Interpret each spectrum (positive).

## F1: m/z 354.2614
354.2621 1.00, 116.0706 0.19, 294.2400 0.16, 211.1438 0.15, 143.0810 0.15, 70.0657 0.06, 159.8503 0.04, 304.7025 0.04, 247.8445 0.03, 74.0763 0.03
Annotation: Neutral losses: C2H4O2 to 294.2400. By mass alone: 116.0706 C5H10NO2+, 70.0657 C4H8N+. Possible markers: 70.0657 (proline immonium). Retention 447 s.

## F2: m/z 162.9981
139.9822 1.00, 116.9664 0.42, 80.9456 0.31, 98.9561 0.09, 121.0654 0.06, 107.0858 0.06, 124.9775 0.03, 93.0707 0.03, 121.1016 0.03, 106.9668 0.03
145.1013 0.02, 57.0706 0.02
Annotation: Reads as inorganic or metal-containing ion. Estimated probability 0.80. Retention 450 s.

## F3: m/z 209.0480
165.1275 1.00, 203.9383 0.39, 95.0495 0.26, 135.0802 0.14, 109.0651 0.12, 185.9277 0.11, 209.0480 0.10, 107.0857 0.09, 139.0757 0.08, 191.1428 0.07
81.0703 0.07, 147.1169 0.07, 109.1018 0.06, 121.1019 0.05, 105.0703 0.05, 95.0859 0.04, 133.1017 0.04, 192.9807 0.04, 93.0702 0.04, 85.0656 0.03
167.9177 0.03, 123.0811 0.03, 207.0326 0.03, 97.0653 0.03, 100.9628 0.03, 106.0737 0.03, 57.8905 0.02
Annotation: Reads as inorganic or metal-containing ion. A better scan would help confirm this. Estimated probability 0.78. Retention 437 s.

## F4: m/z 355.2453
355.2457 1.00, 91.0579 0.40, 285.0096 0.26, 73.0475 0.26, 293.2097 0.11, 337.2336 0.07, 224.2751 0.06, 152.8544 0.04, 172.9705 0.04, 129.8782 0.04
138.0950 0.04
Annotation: Reads as siloxane background ion. Estimated probability 0.95. Retention 428 s.

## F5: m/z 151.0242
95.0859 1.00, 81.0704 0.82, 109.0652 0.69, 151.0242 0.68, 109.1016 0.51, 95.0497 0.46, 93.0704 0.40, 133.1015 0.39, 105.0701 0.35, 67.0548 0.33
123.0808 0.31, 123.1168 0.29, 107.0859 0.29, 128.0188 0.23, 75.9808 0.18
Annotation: Not annotated. Retention 451 s.

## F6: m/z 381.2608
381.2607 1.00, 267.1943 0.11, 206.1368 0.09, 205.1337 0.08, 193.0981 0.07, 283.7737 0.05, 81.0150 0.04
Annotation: Tentative composition C20H38NaO5+. This ion alone may not settle the call. Retention 438 s.

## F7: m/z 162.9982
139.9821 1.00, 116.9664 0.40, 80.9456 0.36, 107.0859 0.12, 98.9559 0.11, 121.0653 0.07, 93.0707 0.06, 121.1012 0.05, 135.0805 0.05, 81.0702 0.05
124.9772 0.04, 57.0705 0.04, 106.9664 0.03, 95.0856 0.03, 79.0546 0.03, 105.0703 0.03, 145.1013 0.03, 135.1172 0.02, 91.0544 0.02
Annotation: Reads as inorganic or metal-containing ion. Estimated probability 0.80. Retention 444 s.

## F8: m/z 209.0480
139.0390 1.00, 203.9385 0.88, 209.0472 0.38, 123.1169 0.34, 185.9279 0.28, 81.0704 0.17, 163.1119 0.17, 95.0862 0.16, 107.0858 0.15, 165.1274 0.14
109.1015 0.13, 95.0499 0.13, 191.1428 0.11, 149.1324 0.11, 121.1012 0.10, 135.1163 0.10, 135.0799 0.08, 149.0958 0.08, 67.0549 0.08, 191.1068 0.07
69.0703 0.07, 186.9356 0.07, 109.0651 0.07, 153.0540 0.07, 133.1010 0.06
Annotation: Reads as inorganic or metal-containing ion. A better scan would help confirm this. Estimated probability 0.78. Retention 420 s.

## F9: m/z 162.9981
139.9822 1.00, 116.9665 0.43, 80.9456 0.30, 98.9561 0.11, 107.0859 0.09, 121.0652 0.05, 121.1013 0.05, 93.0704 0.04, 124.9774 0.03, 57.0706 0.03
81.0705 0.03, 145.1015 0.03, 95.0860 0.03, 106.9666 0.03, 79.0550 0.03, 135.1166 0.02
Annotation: Reads as inorganic or metal-containing ion. Estimated probability 0.80. Retention 438 s.

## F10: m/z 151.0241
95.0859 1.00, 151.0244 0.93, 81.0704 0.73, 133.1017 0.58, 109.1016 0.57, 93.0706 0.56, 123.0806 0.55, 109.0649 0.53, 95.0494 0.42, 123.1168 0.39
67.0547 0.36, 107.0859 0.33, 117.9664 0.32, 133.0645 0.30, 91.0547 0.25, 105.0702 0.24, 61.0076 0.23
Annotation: Not annotated. Retention 433 s.

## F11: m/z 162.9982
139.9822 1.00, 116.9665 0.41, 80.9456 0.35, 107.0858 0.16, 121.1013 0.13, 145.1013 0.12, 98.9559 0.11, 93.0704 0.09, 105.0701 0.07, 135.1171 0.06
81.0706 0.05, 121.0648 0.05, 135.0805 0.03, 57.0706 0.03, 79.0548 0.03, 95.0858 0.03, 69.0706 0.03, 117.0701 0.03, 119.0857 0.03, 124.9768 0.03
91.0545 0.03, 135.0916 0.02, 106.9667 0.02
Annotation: Reads as inorganic or metal-containing ion. A better scan would help confirm this. Estimated probability 0.78. Retention 422 s.

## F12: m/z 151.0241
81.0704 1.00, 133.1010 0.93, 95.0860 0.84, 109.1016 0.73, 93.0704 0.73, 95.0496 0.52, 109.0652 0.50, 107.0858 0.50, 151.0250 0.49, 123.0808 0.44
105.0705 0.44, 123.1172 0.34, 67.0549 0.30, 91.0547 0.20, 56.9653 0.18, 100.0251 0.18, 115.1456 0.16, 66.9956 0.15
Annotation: No confident match or formula. Retention 440 s.

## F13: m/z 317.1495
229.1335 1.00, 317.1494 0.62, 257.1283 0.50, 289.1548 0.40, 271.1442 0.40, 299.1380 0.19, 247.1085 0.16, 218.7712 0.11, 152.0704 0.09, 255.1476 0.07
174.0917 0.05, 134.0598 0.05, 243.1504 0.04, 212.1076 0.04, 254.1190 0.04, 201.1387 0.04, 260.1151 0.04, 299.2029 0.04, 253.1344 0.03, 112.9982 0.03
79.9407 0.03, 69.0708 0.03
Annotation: C17H21N2O4+; most likely C17H20N2O4 as [M+H]+. No structure assigned. Class: Tetrapyrroles and derivatives. Estimated probability 0.85. Retention 440 s.
Annotated peaks: 134.0598: C8H8NO+ | 152.0704: C8H10NO2+ | 174.0917: C11H12NO+ | 212.1076: C14H14NO+ | 229.1335: C14H17N2O+ loss of C3H4O3 | 243.1504: C15H19N2O+ loss of C2H2O3 | 247.1085: C13H15N2O3+ loss of C4H6O | 254.1190: C16H16NO2+ loss of CH5NO2 | 257.1283: C15H17N2O2+ loss of C2H4O2 | 271.1442: C16H19N2O2+ loss of CH2O2 | 289.1548: C16H21N2O3+ loss of CO | 317.1494: C17H21N2O4+ (precursor)
Candidates for C17H20N2O4 [M+H]+, with the chance of each: CCC1=C(C)C(=O)NC1=Cc1[nH]c(C=O)c(CCC(=O)O)c1C (in silico) (0.11) | CCC1=C(C)C(=Cc2[nH]c(C=O)c(CCC(=O)O)c2C)NC1=O (in silico) (0.05) | none of these (0.84)

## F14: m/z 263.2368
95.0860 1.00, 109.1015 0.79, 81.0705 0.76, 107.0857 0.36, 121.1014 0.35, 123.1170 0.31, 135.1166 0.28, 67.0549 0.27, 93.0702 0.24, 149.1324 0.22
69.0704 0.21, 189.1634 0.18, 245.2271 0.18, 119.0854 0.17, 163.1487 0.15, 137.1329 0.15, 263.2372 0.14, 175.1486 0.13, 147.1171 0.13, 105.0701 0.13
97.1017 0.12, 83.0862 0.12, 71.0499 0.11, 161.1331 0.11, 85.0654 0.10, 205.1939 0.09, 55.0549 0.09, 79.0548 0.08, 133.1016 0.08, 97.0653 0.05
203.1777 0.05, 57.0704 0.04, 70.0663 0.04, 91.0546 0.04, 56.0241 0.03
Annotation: Composition C18H31O+; not identified further. Class: Fatty Acyls. Estimated probability 1.00. Retention 419 s.
Annotated peaks: 55.0549: C4H7+ | 57.0704: C4H9+ | 67.0549: C5H7+ | 69.0704: C5H9+ | 71.0499: C4H7O+ | 79.0548: C6H7+ | 81.0705: C6H9+ | 83.0862: C6H11+ | 85.0654: C5H9O+ | 93.0702: C7H9+ | 95.0860: C7H11+ | 97.0653: C6H9O+ | 97.1017: C7H13+ | 105.0701: C8H9+ | 107.0857: C8H11+ | 109.1015: C8H13+ | 119.0854: C9H11+ | 121.1014: C9H13+ | 123.1170: C9H15+ | 133.1016: C10H13+ | 135.1166: C10H15+ | 137.1329: C10H17+ | 147.1171: C11H15+ | 149.1324: C11H17+ | 161.1331: C12H17+ | 163.1487: C12H19+ | 175.1486: C13H19+ loss of C5H12O | 189.1634: C14H21+ loss of C4H10O | 245.2271: C18H29+ loss of H2O | 263.2372: C18H31O+ (precursor)

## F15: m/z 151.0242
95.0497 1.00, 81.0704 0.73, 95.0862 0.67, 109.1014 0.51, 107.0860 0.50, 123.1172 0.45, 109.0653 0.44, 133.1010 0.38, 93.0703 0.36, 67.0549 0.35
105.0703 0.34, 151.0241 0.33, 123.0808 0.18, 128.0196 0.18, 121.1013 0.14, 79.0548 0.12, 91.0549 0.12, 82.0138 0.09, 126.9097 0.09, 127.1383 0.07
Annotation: Unassigned. Retention 421 s.

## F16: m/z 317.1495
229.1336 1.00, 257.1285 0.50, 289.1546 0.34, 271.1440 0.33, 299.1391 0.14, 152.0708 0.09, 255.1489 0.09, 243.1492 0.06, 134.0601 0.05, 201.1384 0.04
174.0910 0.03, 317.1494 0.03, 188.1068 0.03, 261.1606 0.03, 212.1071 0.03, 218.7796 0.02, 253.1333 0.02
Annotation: C17H21N2O4+; most likely C17H20N2O4 as [M+H]+. No structure assigned. Class: Tetrapyrroles and derivatives. Estimated probability 0.86. Retention 429 s.
Annotated peaks: 134.0601: C8H8NO+ | 152.0708: C8H10NO2+ | 201.1384: C13H17N2+ | 229.1336: C14H17N2O+ loss of C3H4O3 | 243.1492: C15H19N2O+ loss of C2H2O3 | 257.1285: C15H17N2O2+ loss of C2H4O2 | 271.1440: C16H19N2O2+ loss of CH2O2 | 289.1546: C16H21N2O3+ loss of CO | 299.1391: C17H19N2O3+ loss of H2O | 317.1494: C17H21N2O4+ (precursor)
Candidates for C17H20N2O4 [M+H]+, with the chance of each: CCC1=C(C)C(=O)NC1=Cc1[nH]c(C=O)c(CCC(=O)O)c1C (in silico) (0.11) | CCC1=C(C)C(=Cc2[nH]c(C=O)c(CCC(=O)O)c2C)NC1=O (in silico) (0.05) | none of these (0.84)

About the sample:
Organism or sample type: Leptolyngbya boryana PCC 6306
Instrument: Q Exactive HF
Study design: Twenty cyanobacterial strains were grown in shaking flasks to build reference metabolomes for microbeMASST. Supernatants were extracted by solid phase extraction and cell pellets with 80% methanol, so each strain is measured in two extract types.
This injection: material: culture supernatant; setting: shaking flask culture; extract: solid phase extraction
Title: Non-targeted metabolomics with extracts of 20 cyanobacterial strains - contribution to microbeMASST
